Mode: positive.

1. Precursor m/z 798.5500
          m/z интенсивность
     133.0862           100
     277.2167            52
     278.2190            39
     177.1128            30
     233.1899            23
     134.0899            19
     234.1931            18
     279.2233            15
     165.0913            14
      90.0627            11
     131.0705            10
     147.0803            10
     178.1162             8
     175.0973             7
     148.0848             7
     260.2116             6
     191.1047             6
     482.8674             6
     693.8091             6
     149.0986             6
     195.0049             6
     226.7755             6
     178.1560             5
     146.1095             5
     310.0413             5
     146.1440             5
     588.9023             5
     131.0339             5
Tentative composition C40H78NO14+. The selected precursor is its M+2 isotope peak. RT = 5.5 min

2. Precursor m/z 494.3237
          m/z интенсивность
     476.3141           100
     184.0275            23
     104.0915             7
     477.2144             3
Ion formula C24H49NO7P+; adduct and structure open. A better scan would help confirm this. RT = 6.8 min.
Peak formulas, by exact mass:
- 476.3141 = C24H47NO6P+
- 184.0275 = C8H9O3P+•

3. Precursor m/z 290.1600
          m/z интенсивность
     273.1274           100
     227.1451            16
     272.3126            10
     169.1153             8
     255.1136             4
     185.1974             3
Ion formula C13H24NO6+; adduct and structure open. A better scan would help confirm this. Much of the strong signal is not assigned to this ion. RT = 9.8 min

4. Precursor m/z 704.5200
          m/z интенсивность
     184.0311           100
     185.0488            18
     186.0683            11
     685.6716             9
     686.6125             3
Formula candidates: C36H76NNaO8P+ 0.31. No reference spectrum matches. RT = 16.3 min

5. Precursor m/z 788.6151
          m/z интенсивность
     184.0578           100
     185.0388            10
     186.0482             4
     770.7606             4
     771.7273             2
Tentative composition C44H87NO8P+. A better scan would help confirm this. RT = 22.3 min

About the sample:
Sample origin: Homo sapiens
Acquired on: LTQ Velos ETD
Study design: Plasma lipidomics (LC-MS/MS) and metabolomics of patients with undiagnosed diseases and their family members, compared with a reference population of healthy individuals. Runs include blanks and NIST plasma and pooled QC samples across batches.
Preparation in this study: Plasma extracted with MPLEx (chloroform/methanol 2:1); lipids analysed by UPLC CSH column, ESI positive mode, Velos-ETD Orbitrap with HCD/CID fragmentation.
Method: LC-MS/MS lipidomics, positive mode
Material: blood plasma
Title: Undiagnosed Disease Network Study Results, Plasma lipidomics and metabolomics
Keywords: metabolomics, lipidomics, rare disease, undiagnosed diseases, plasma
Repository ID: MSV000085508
